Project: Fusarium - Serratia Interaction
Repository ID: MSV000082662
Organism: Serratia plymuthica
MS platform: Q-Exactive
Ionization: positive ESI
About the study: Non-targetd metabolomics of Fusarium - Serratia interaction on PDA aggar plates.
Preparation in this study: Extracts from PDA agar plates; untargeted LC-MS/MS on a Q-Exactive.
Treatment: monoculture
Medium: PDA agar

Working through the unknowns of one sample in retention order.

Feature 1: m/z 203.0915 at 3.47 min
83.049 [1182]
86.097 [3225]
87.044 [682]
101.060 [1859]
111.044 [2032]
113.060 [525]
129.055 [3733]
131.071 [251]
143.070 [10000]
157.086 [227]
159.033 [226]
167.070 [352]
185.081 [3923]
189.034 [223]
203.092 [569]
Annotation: Losses from the precursor: H2O to 185.081, C2H4O2 to 143.070. Low-mass fragments fit 87.044 C4H7O2+, 83.049 C5H7O+.

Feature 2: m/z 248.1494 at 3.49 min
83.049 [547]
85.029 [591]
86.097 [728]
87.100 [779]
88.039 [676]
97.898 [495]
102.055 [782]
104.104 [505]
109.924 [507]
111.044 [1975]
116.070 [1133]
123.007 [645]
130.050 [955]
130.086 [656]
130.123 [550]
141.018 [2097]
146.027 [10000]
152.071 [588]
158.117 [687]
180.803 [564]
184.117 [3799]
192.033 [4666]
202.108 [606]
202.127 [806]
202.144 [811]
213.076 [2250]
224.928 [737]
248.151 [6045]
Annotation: Low-mass fragments fit 130.050 C5H8NO3+, 116.070 C5H10NO2+, 102.055 C4H8NO2+.

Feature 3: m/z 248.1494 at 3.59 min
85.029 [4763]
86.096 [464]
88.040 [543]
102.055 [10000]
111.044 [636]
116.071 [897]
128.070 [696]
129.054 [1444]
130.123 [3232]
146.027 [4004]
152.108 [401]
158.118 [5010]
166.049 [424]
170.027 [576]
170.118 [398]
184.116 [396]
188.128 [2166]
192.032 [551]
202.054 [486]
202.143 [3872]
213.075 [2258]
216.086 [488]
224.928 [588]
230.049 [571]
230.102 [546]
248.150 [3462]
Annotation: Losses from the precursor: CH2O2 to 202.143, C2H4O2 to 188.128. C11H22NO5+; most likely C11H21NO5 as [M+H]+. No structure assigned. Confidence 0.83.

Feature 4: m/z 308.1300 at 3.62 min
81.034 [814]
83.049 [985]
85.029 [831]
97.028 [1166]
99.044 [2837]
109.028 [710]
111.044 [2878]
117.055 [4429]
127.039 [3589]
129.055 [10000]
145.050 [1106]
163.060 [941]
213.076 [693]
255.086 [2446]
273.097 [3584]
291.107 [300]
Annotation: Low-mass fragments fit 117.055 C5H9O3+, 85.029 C4H5O2+, 83.049 C5H7O+.

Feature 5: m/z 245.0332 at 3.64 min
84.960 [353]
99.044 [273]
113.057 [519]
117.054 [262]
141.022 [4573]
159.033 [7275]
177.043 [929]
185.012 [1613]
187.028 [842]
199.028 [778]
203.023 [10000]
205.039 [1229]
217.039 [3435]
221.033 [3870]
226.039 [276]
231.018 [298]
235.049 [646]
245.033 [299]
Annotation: Reads as calcium adduct ion (CaC8H13O6+). Confidence 0.90.

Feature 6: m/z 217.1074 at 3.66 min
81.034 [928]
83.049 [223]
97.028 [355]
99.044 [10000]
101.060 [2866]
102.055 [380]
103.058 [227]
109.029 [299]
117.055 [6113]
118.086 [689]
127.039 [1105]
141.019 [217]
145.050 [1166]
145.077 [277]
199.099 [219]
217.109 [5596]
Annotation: Candidate ion formulas, none certain: C10H17O5+ (79% of fragment height). Top candidate: [M+H]+ of C10H16O5. If C10H17O5+: peaks explained: 145.050 C6H9O4+, 127.039 C6H7O3+, 117.055 C5H9O3+, 101.060 C5H9O2+, 99.044 C5H7O2+, 81.034 C5H5O+.

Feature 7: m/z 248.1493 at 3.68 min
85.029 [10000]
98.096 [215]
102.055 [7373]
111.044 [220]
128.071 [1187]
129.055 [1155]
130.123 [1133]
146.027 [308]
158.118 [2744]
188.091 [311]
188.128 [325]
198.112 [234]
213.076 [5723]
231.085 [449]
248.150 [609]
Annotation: C11H22NO5+; most likely C11H21NO5 as [M+H]+. No structure assigned. Confidence 0.72.

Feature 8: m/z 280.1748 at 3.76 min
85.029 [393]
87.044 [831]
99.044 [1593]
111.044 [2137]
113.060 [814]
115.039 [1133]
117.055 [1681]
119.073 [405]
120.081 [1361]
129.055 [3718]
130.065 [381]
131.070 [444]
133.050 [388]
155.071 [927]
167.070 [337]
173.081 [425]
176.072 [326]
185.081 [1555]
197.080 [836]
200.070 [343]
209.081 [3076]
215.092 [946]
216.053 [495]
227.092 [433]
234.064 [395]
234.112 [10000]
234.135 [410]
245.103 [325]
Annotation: Low-mass fragments fit 120.081 C8H10N+, 117.055 C5H9O3+, 87.044 C4H7O2+.

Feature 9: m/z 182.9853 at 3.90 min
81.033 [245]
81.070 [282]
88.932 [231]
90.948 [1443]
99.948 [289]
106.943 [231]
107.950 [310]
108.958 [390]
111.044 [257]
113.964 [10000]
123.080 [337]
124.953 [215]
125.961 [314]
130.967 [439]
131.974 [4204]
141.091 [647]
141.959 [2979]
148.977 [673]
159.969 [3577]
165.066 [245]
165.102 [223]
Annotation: Likely inorganic or metal-containing ion. Confidence 0.80.

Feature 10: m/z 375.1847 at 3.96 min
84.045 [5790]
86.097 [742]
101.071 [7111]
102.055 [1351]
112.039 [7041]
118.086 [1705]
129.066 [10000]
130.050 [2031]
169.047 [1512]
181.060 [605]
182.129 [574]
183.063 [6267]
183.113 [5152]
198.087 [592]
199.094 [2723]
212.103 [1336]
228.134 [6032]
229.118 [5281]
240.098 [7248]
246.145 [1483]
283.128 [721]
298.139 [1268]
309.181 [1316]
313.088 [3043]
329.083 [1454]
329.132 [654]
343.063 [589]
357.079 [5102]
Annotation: Low-mass fragments fit 129.066 C5H9N2O2+, 112.039 C5H6NO2+, 101.071 C4H9N2O+. Candidate ion formulas, none certain: C13H28N4NaO7+ (84% of fragment height).

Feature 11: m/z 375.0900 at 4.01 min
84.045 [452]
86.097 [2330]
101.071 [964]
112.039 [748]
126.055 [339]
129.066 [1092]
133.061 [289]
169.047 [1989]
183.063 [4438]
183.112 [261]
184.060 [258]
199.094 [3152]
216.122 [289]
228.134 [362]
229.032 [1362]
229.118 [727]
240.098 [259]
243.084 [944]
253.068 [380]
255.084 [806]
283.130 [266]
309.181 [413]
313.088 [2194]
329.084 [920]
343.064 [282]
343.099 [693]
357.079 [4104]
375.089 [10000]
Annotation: Losses from the precursor: H2O to 357.079, CH2O2 to 329.084, C6H10O4 to 229.032. Low-mass fragments fit 129.066 C5H9N2O2+, 101.071 C4H9N2O+, 86.097 C5H12N+. Commonly read as 86.097 (leucine or isoleucine immonium), though other structures fit. Candidate ion formulas, none certain: C11H15N6O9+ (94% of fragment height).

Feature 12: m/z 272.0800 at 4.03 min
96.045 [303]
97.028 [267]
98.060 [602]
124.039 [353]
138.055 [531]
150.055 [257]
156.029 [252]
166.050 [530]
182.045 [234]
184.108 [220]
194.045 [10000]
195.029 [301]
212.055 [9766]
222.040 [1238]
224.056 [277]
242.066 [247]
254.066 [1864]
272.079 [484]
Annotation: Likely metal adduct ion. Confidence 0.62.

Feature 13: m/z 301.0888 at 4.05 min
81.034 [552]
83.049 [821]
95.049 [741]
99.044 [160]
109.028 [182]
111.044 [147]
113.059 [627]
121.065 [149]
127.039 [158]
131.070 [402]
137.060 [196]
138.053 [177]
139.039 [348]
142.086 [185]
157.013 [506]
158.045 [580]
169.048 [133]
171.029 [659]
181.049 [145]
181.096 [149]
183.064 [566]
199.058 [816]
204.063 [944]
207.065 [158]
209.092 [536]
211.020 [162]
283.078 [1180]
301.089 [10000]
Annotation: Losses from the precursor: H2O to 283.078. C11H18NaO8+; most likely C11H18O8 as [M+Na]+. No structure assigned. This scan alone may not settle the call. Confidence 0.76.

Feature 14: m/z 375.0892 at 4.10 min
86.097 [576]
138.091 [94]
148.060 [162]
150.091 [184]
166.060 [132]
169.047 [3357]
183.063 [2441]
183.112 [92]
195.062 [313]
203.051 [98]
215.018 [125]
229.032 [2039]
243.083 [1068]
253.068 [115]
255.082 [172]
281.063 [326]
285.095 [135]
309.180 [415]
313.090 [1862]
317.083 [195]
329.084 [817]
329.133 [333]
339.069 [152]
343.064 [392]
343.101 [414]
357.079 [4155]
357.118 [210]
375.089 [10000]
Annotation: Losses from the precursor: H2O to 357.079, CH2O2 to 329.084, C6H10O4 to 229.032. Low-mass fragments fit 86.097 C5H12N+.

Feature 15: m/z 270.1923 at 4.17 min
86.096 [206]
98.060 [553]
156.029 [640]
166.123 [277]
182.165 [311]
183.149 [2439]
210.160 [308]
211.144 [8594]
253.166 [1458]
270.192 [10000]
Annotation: Losses from the precursor: NH3 to 253.166. Fragments: 253.166 C12H21N4O2+, 211.144 C11H19N2O2+, 183.149 C10H19N2O+, 98.060 C5H8NO+. Tentatively cyclo(L-Leu-Arg), CC(C)CC1NC(=O)C(CCCNC(=N)N)NC1=O or a related isomer (C12H23N5O2, [M+H]+). Likely class: Carboxylic acids and derivatives. Confidence 0.51.
Candidates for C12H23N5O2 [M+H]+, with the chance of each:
  cyclo(L-Leu-Arg), CC(C)CC1NC(=O)C(CCCNC(=N)N)NC1=O (36%)
  CCC(C)C1NC(=O)C(CCCNC(=N)N)NC1=O (in silico) (8%)
  not listed (56%)

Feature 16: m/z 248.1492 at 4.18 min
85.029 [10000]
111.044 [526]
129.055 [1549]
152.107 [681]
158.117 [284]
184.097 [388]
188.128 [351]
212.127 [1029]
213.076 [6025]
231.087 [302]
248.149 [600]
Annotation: Losses from the precursor: 2 H2O to 212.127. C11H22NO5+; most likely C11H21NO5 as [M+H]+. No structure assigned. Confidence 0.71.

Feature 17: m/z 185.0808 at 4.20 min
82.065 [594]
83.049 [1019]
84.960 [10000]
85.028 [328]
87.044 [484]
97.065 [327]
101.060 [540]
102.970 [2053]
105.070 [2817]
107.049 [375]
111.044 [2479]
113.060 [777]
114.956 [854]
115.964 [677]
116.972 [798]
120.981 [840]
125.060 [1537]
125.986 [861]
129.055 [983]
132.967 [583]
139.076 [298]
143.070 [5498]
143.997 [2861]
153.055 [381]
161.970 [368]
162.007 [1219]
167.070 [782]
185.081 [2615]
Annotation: Losses from the precursor: C2H2O to 143.070, C2H4O2 to 125.060. Fragments: 143.070 C7H11O3+, 111.044 C6H7O2+, 105.070 C8H9+. The ion is C9H13O4+. Much of the strong signal is not assigned to this ion.

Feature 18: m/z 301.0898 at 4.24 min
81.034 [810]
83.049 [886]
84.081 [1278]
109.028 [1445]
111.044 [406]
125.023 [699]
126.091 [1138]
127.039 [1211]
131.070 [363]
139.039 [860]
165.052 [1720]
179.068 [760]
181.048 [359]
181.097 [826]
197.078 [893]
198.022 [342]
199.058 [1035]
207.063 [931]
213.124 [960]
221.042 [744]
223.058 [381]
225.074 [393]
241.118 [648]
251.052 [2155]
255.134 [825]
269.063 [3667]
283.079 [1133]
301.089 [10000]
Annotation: Losses from the precursor: H2O to 283.079, CH4O to 269.063. Low-mass fragments fit 127.039 C6H7O3+, 84.081 C5H10N+, 83.049 C5H7O+. Commonly read as 84.081 (lysine or pipecolate immonium), though other structures fit.

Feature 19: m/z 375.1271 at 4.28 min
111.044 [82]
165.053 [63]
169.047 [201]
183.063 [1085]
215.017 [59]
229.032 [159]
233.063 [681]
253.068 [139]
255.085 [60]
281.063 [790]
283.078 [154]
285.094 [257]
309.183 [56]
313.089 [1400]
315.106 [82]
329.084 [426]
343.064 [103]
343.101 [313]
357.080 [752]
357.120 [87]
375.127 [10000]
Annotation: Losses from the precursor: CH4O to 343.101, C2H6O to 329.084. Low-mass fragments fit 111.044 C6H7O2+. Candidate ion formulas, none certain: C14H24NaO10+ (83% of fragment height).
